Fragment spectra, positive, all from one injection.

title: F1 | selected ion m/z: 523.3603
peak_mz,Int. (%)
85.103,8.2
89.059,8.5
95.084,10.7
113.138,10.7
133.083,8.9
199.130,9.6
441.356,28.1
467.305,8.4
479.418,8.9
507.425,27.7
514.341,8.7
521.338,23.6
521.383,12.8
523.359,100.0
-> Best ion formula, uncertain: C28H52NaO7+. This ion alone may not settle the call. Elutes at 8.1 min.

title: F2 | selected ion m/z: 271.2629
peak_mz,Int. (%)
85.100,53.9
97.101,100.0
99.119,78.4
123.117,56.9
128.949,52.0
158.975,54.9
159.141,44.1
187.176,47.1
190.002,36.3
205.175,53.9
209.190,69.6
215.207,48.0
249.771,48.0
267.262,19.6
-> Fragments with one fitting formula: 97.101 C7H13+, 85.100 C6H13+. No formula scored well. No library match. Elutes at 8.1 min.

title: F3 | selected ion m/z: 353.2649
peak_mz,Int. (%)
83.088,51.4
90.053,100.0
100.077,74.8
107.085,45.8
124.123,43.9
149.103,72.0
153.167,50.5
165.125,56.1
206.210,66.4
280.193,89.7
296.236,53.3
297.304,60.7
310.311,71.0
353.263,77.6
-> Best ion formula, uncertain: C19H38NaO4+. This ion alone may not settle the call. Much of the strong signal is not assigned to this ion. Elutes at 7.5 min.

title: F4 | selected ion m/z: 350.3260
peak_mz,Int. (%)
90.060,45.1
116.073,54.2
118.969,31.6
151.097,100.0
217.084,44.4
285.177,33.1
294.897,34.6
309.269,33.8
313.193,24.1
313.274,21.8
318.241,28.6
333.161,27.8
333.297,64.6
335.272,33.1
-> Best ion formula, uncertain: C19H44NO4+. This scan alone may not settle the call. Much of the strong signal is not assigned to this ion. Elutes at 7.1 min.

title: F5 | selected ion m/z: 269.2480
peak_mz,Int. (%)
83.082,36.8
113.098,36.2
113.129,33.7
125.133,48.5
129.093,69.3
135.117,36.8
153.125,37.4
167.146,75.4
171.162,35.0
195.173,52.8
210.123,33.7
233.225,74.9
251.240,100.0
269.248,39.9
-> The ion is C17H33O2+. Elutes at 7.7 min.

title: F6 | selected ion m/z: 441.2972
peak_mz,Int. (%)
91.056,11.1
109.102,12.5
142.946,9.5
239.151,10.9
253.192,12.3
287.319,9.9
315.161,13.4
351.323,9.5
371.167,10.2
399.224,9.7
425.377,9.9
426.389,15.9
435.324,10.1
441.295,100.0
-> The ion is C26H42NaO4+. This ion alone may not settle the call. Elutes at 9.0 min.

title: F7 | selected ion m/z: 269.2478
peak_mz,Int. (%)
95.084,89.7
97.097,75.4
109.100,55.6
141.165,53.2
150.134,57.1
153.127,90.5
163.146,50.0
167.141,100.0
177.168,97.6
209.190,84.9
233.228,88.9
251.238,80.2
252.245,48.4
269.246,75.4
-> The ion is C17H33O2+. Much of the strong signal is not assigned to this ion. Elutes at 7.8 min.

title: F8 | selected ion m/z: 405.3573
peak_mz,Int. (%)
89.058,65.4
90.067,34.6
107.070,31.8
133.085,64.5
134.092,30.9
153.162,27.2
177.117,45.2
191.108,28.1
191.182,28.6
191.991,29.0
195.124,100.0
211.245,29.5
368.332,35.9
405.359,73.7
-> Best ion formula, uncertain: C23H49O5+. This scan alone may not settle the call. Much of the strong signal is not assigned to this ion. Elutes at 8.0 min.

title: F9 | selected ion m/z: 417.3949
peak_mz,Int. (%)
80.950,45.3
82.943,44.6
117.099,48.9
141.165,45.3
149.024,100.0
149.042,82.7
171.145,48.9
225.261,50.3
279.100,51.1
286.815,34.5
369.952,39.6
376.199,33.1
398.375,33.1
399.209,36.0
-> The ion is C25H53O4+. This ion alone may not settle the call. Much of the strong signal is not assigned to this ion. Elutes at 9.3 min.

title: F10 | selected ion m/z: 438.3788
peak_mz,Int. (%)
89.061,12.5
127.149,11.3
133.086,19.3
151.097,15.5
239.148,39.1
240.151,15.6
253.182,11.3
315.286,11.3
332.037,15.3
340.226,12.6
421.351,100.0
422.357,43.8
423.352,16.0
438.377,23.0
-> Likely formula C23H48O6 ([M+NH4]+, ion C23H52NO6+). Class: Organooxygen compounds. This scan alone may not settle the call. (p = 0.91). Elutes at 7.0 min.
Peak formulas, by exact mass: 127.149: C9H19+ | 151.097: C6H15O4+ | 239.148: C10H23O6+ (C13H29N lost) | 421.351: C23H49O6+ (NH3 lost) | 438.377: C23H52NO6+ precursor
Ranked candidates for C23H48O6 [M+NH4]+: 34% 2-[2-[2-[2-(2-tridecoxyethoxy)ethoxy]ethoxy]ethoxy]ethanol, CCCCCCCCCCCCCOCCOCCOCCOCCOCCO | 3% CCCCCCCCCCC(C)COCCOCCOCCOCCOCCO (in silico) | 63% not listed

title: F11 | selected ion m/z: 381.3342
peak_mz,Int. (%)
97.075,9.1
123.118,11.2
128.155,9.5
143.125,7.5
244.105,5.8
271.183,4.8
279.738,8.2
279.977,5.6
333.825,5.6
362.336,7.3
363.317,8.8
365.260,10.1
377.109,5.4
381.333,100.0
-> The ion is C22H46NaO3+. This ion alone may not settle the call. Elutes at 9.0 min.

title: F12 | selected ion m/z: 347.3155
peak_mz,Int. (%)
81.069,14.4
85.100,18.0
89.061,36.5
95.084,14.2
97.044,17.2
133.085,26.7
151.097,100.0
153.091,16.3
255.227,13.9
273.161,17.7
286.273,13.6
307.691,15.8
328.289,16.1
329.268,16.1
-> Likely formula C20H42O4 ([M+H]+, ion C20H43O4+). Elutes at 7.6 min.

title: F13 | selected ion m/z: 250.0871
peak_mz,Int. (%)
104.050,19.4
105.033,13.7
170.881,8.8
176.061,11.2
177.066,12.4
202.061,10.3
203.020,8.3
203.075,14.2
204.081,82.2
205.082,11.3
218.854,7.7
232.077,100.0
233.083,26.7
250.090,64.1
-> Neutral losses: H2O to 232.077, CH2O2 to 204.081. Formula candidates: C16H12NO2+, score 0.93. The first would be C16H11NO2 as [M+H]+. Under C16H12NO2+: fragments: 232.077 C16H10NO+, 204.081 C15H10N+, 105.033 C7H5O+, 104.050 C7H6N+. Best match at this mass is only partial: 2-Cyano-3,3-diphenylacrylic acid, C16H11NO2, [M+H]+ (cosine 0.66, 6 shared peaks). Elutes at 7.6 min.

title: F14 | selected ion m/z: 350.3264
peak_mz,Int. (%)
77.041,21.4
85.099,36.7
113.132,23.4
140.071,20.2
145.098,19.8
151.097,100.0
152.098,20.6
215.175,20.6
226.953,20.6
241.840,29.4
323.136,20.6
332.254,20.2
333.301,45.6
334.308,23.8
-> Best ion formula, uncertain: C19H44NO4+. Elutes at 7.1 min.

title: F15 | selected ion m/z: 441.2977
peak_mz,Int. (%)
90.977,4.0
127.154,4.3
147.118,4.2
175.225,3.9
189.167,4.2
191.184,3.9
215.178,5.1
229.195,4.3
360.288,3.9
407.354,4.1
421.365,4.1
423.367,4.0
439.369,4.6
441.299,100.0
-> Best ion formula, uncertain: C26H42NaO4+. This ion alone may not settle the call. Elutes at 9.0 min.

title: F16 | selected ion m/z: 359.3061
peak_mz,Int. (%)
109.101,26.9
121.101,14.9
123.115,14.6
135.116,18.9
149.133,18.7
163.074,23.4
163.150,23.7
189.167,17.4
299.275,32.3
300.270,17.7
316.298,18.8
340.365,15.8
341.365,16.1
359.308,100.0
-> The ion is C23H39N2O+. This scan alone may not settle the call. Elutes at 7.0 min.

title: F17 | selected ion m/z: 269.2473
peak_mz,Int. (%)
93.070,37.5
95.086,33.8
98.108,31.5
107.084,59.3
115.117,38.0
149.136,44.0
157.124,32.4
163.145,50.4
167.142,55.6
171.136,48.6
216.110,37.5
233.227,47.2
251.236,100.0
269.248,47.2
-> The ion is C17H33O2+. Much of the strong signal is not assigned to this ion. Elutes at 7.7 min.

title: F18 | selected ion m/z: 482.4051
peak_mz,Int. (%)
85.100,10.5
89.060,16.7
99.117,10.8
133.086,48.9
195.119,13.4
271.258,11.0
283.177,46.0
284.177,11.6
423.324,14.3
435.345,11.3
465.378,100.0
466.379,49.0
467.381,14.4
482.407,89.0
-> Likely formula C25H52O7 ([M+NH4]+, ion C25H56NO7+). This scan alone may not settle the call. (p = 0.84). Elutes at 7.0 min.
Peak formulas, by exact mass: 85.100: C6H13+ | 99.117: C7H15+ | 283.177: C12H27O7+ (C13H29N lost) | 465.378: C25H53O7+ (NH3 lost) | 482.407: C25H56NO7+ precursor
Ranked candidates for C25H52O7 [M+NH4]+: 27% CCCCCCCCCCCCCOCCOCCOCCOCCOCCOCCO | 12% CC(C)CCCCCCCCCCOCCOCCOCCOCCOCCOCCO | 61% not listed

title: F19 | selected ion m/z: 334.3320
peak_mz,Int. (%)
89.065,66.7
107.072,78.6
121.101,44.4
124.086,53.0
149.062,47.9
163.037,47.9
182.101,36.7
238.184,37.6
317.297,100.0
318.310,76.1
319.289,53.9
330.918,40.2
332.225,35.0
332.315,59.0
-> Best ion formula, uncertain: C19H44NO3+. This scan alone may not settle the call. Much of the strong signal is not assigned to this ion. Elutes at 8.1 min.

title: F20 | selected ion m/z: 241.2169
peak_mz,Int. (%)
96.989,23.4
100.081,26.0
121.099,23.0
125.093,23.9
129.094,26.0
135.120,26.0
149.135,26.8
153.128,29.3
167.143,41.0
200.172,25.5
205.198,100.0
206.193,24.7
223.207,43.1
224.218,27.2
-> Best ion formula, uncertain: C15H29O2+. Much of the strong signal is not assigned to this ion. Elutes at 7.1 min.

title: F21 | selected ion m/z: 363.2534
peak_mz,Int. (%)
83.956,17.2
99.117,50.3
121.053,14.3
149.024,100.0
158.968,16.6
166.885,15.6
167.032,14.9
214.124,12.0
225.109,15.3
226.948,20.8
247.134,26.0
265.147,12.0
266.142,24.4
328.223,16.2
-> [M+H]+ of C22H34O4; a weak lead is Diheptyl phthalate, CCCCCCCOC(=O)c1ccccc1C(=O)OCCCCCCC or something close to it. (p = 0.61). Elutes at 8.2 min.
Peak formulas, by exact mass: 99.117: C7H15+ | 149.024: C8H5O3+ | 167.032: C8H7O4+ (C14H28 lost) | 247.134: C15H19O3+ (C7H16O lost)
Ranked candidates for C22H34O4 [M+H]+: 17% Diheptyl phthalate, CCCCCCCOC(=O)c1ccccc1C(=O)OCCCCCCC | 9% Diisoheptyl phthalate, CC(C)CCCCOC(=O)c1ccccc1C(=O)OCCCCC(C)C | 4% bis(2,2-dimethylpentyl) benzene-1,2-dicarboxylate, CCCC(C)(C)COC(=O)c1ccccc1C(=O)OCC(C)(C)CCC | 70% not listed

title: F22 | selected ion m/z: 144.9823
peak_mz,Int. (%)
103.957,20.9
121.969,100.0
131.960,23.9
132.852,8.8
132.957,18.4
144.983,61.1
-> Reads as iron adduct ion (FeC3H7NO2+). (p = 0.95). Elutes at 9.3 min.

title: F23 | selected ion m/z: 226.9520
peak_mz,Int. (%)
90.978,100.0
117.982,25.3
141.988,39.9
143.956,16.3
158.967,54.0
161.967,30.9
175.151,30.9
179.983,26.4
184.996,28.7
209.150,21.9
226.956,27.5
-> Likely inorganic or metal-containing ion. This scan alone may not settle the call. (p = 0.78). Elutes at 9.2 min.

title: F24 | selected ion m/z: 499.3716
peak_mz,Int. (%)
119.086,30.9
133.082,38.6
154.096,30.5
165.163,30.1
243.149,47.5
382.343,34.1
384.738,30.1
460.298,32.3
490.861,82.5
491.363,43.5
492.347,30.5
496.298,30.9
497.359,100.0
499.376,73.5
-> Fragments with one fitting formula: 119.086 C9H11+. No formula scored well. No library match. Elutes at 7.4 min.

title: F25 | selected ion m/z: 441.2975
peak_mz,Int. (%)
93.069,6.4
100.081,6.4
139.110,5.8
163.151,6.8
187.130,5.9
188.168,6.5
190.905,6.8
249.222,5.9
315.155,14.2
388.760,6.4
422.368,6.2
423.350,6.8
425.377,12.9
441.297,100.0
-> Best ion formula, uncertain: C26H42NaO4+. This ion alone may not settle the call. Elutes at 9.0 min.

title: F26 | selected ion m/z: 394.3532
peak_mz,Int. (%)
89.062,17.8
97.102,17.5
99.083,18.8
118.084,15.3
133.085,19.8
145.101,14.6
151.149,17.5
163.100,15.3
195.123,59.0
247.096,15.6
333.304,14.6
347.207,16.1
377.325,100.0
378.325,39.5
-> The ion is C21H48NO5+. This scan alone may not settle the call. Elutes at 7.0 min.

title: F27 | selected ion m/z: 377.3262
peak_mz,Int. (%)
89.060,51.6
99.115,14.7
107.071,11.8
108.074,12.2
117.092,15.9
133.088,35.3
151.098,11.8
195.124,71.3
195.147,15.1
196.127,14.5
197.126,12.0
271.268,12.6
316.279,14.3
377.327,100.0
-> Best ion formula, uncertain: C21H45O5+. Elutes at 7.3 min.

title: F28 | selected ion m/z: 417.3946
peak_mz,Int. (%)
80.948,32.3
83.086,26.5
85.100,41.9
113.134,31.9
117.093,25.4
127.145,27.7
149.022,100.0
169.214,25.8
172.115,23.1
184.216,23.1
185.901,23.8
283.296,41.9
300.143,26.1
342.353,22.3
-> The ion is C25H53O4+. This ion alone may not settle the call. Much of the strong signal is not assigned to this ion. Elutes at 9.2 min.

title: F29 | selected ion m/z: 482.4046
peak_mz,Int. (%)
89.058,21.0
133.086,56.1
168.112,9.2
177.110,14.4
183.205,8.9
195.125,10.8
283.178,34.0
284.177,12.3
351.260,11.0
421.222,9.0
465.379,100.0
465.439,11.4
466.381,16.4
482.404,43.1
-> Likely formula C25H52O7 ([M+NH4]+, ion C25H56NO7+). This scan alone may not settle the call. (p = 0.84). Elutes at 7.0 min.
Peak formulas, by exact mass: 465.379: C25H53O7+ (NH3 lost) | 482.404: C25H56NO7+ precursor
Ranked candidates for C25H52O7 [M+NH4]+: 27% CCCCCCCCCCCCCOCCOCCOCCOCCOCCOCCO | 12% CC(C)CCCCCCCCCCOCCOCCOCCOCCOCCOCCO | 61% not listed

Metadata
Organism: Homo sapiens
Instrument: maXis
Study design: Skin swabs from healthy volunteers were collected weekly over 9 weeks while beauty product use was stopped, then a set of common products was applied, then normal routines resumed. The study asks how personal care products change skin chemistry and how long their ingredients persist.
Treatment: personal products resumed
Method: C18 positive ESI, maXis Q-TOF
Time: week 9
Material: skin swab, Arm
Clinical group: healthy
Study: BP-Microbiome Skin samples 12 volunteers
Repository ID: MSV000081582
